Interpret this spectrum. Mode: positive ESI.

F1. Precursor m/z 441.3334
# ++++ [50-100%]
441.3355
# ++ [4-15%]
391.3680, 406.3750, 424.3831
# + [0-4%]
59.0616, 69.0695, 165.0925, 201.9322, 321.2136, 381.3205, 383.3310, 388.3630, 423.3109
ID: The ion is C27H46NaO3+. Another ion of the same compound would help confirm this. Retention time: 4.0 min.

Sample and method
Method: positive mode QTOF
Run type: pooled QC
Study: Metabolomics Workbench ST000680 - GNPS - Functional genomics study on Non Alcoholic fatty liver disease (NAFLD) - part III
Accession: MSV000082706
